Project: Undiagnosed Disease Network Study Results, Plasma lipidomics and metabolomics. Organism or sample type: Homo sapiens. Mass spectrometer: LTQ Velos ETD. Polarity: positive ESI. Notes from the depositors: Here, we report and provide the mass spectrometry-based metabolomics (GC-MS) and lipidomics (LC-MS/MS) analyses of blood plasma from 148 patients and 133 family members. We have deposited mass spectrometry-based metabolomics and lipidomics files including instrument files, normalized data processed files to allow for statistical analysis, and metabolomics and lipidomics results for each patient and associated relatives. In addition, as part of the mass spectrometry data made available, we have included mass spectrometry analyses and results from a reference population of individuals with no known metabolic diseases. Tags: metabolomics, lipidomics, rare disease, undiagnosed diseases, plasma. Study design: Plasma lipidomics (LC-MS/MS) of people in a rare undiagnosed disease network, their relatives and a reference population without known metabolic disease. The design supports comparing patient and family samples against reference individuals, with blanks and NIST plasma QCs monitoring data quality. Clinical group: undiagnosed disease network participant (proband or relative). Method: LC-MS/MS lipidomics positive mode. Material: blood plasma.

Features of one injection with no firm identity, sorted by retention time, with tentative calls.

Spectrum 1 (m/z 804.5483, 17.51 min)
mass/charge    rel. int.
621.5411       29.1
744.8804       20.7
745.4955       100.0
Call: Best ion formula, uncertain: C44H80NNaO8P+.

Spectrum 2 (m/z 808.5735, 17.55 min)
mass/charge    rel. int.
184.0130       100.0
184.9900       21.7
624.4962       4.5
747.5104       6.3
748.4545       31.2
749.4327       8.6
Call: Best ion formula, uncertain: C46H81NO8P+. What was isolated is the M+2 isotope of that ion. (p = 0.68)

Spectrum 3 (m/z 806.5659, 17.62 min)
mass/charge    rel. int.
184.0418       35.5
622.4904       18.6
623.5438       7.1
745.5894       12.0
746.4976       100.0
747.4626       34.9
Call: Best ion formula, uncertain: C46H81NO8P+. This scan alone may not settle the call. Some main peaks are unassigned, so the spectrum may be mixed.

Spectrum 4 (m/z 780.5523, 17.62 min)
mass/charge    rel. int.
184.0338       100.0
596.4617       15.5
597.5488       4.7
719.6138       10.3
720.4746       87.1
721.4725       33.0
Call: Best ion formula, uncertain: C44H79NO8P+. This scan alone may not settle the call.

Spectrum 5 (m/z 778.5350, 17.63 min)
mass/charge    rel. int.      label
146.9817       55.7           C2H5NaO4P+
184.0731       9.0
573.4872       31.5           C37H65O4+
595.4691       100.0
719.4611       52.1           C39H69NaO8P+ loss of C3H9N
778.5354       27.4           C42H78NNaO8P+ precursor
Call: Best ion formula, uncertain: C42H78NNaO8P+. (p = 0.51)

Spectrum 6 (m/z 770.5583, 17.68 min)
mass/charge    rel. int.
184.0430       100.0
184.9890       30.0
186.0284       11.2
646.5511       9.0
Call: Best ion formula, uncertain: C43H79NO8P+. What was isolated is the M+2 isotope of that ion. (p = 0.57)

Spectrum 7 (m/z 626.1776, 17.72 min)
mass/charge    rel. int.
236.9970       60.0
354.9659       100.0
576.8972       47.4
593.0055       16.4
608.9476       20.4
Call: Likely siloxane background ion. This scan alone may not settle the call. (p = 0.93)

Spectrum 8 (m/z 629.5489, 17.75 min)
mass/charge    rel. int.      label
93.0695        8.4            C7H9+
95.0852        14.3           C7H11+
107.0853       7.0            C8H11+
109.1009       10.5           C8H13+
121.1011       7.6            C9H13+
163.1480       9.3            C12H19+
356.0701       8.6
357.0671       9.7
358.0675       10.7
629.5502       100.0          C41H73O4+ precursor
Call: Best ion formula, uncertain: C41H73O4+. This scan alone may not settle the call. (p = 0.85)

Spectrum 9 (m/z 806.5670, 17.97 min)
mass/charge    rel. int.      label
183.9913       100.0          C7H5O4P+•
622.4455       4.5            C32H65NO8P+ loss of C14H16
746.4274       28.6
747.3909       12.1
Call: Best ion formula, uncertain: C46H81NO8P+. (p = 0.59)

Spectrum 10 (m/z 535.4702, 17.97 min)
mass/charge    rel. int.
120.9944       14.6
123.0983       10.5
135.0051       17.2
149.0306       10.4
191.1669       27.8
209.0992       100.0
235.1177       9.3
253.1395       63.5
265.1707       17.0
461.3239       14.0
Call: Composition C34H63O4+; not identified further. This scan alone may not settle the call. Some main peaks are unassigned, so the spectrum may be mixed.

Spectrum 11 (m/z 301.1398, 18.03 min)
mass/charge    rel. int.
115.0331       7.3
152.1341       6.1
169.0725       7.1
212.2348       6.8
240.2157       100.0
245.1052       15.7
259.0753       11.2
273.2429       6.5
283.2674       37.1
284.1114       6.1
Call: Composition C16H22NaO4+; not identified further. This ion alone may not settle the call.

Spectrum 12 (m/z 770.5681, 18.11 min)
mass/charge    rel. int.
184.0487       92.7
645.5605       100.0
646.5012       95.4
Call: Best ion formula, uncertain: C43H81NO8P+.

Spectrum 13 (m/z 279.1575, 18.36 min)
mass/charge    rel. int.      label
149.0231       100.0          C8H5O3+ loss of C8H18O
Call: Best ion formula, uncertain: C16H23O4+. Likely class: Benzene and substituted derivatives. (p = 0.69).
Candidates for C16H22O4 [M+H]+, with the chance of each: Diisobutyl phthalate, CC(C)COC(=O)c1ccccc1C(=O)OCC(C)C: 19% | Dibutyl phthalate, CCCCOC(=O)c1ccccc1C(=O)OCCCC: 4% | something else: 77%

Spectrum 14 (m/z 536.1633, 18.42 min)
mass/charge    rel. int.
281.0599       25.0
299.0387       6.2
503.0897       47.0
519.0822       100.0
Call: Likely siloxane background ion. This scan alone may not settle the call. (p = 0.93)

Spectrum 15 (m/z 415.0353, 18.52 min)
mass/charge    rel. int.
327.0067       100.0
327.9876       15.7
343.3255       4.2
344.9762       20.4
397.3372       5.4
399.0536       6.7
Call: Likely inorganic or metal-containing ion. This scan alone may not settle the call. (p = 0.78)

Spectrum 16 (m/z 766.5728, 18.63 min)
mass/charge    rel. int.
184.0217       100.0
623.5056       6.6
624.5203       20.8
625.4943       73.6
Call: Best ion formula, uncertain: C44H81NO7P+. This scan alone may not settle the call. Some main peaks are unassigned, so the spectrum may be mixed.

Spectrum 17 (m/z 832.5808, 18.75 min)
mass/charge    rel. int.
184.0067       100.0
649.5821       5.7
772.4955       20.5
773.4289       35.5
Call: Best ion formula, uncertain: C48H83NO8P+. This scan alone may not settle the call. (p = 0.75)

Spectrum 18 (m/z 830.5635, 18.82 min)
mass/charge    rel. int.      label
146.9817       49.9           C2H5NaO4P+
625.5186       24.0           C41H69O4+
647.5005       100.0
771.4935       17.8           C43H73NaO8P+ loss of C3H9N
830.5672       4.7            C46H82NNaO8P+ precursor
Call: C46H82NNaO8P+; most likely C46H82NO8P as [M+Na]+. No structure assigned. Likely class: Glycerophospholipids. (p = 0.78)

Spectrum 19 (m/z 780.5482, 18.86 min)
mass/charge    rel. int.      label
146.9817       55.6           C2H5NaO4P+
575.5036       31.0           C37H67O4+
597.4850       100.0
721.4773       68.3           C39H71NaO8P+ loss of C3H9N
780.5508       42.6           C42H80NNaO8P+ precursor
Call: C42H80NNaO8P+; most likely C42H80NO8P as [M+Na]+. No structure assigned. Likely class: Glycerophospholipids. (p = 0.83)

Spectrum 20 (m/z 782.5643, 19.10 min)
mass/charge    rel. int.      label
184.0336       17.8
598.5119       19.0
599.4963       7.5
721.7257       15.4
722.5117       100.0          C41H73NO7P+ loss of C3H8O
723.4241       40.3
Call: Likely the lipid PC 36:4 (C44H80NO8P, [M+H]+). This scan alone may not settle the call. (p = 0.72)

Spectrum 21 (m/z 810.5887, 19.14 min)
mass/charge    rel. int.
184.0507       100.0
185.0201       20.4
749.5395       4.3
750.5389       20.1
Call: Best ion formula, uncertain: C46H83NO8P+. What was isolated is the M+2 isotope of that ion. (p = 0.72)

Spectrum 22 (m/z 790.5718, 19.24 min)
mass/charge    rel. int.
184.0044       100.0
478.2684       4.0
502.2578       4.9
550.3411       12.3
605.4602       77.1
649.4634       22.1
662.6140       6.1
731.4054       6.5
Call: Best ion formula, uncertain: C46H81NO7P+. This scan alone may not settle the call.

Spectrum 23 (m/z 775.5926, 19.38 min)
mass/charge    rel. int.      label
146.9817       100.0
184.0733       4.9            C5H15NO4P+
474.2972       6.3            C24H45NO6P+
570.5474       52.4
592.5288       63.6           C37H70NO4+ loss of C5H14NO4P
716.5215       16.4           C39H75NO8P+ loss of C3H9N
775.5955       5.9            C42H84N2O8P+ precursor
Call: Best ion formula, uncertain: C42H84N2O8P+. Likely class: Glycerophospholipids. This scan alone may not settle the call. (p = 0.80)

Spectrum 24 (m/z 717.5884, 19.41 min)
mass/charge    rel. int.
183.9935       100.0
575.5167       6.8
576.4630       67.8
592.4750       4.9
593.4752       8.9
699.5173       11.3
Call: Composition C40H82N2O6P+; not identified further. This scan alone may not settle the call.

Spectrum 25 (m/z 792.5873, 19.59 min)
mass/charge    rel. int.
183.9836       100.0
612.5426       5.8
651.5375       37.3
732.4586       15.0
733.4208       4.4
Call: Composition C46H83NO7P+; not identified further. This scan alone may not settle the call. Some main peaks are unassigned, so the spectrum may be mixed.

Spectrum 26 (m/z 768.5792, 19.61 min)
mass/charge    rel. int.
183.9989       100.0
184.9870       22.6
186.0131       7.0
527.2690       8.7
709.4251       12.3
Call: Best ion formula, uncertain: C44H81NO7P+. What was isolated is the M+2 isotope of that ion.

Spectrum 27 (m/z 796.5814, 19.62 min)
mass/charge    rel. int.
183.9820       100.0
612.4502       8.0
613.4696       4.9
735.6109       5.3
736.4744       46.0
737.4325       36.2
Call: Best ion formula, uncertain: C45H83NO8P+. This scan alone may not settle the call. Some main peaks are unassigned, so the spectrum may be mixed.

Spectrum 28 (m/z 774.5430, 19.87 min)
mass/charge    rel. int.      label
184.0281       87.7           C8H9O3P+•
185.0320       21.9
186.0070       5.3
385.2573       31.5
390.2428       100.0          C26H32NO2+
730.5347       4.0
756.4709       13.6
Call: Composition C45H77NO7P+; not identified further. This scan alone may not settle the call. (p = 0.93)

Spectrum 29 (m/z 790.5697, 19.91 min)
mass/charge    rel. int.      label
146.9817       16.0           C2H5NaO4P+
585.5240       17.1           C39H69O3+
607.5055       40.3
731.4986       100.0          C41H73NaO7P+ loss of C3H9N
790.5715       15.6           C44H82NNaO7P+ precursor
Call: C44H82NNaO7P+; most likely C44H82NO7P as [M+Na]+. No structure assigned. (p = 0.77)

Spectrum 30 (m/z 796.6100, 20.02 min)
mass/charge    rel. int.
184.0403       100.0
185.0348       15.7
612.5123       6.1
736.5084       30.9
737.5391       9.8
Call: Best ion formula, uncertain: C46H85NO7P+. What was isolated is the M+2 isotope of that ion.

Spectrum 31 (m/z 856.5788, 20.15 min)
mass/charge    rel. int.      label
146.9817       38.4           C2H5NaO4P+
513.2376       4.1            C27H39NaO6P+
651.5342       20.0           C43H71O4+
673.5157       100.0
797.5090       12.3           C45H75NaO8P+ loss of C3H9N
Call: A weak lead: PC 40:6, C48H84NO8P, [M+Na]+. (p = 0.61)

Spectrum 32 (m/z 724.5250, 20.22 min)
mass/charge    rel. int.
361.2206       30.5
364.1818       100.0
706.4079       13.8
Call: Best ion formula, uncertain: C41H75NO7P+. This scan alone may not settle the call. (p = 0.82)

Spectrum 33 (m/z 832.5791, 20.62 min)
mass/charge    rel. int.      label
146.9816       37.7           C2H5NaO4P+
341.3044       7.1            C21H41O3+
489.2374       4.4            C25H39NaO6P+
627.5341       14.8           C41H71O4+
649.5163       100.0
773.5085       17.5           C43H75NaO8P+ loss of C3H9N
832.5820       4.5            C46H84NNaO8P+ precursor
Call: A weak lead: PC 38:4, C46H84NO8P, [M+Na]+. (p = 0.50)

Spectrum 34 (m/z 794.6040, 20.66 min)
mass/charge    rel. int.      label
184.0390       100.0          C11H6NO2+
651.5435       4.4
652.5844       28.7
653.5694       53.2
734.5189       9.1
735.4825       4.7
Call: Likely the lipid PC O-38:5 (C46H84NO7P, [M+H]+). (p = 0.81)
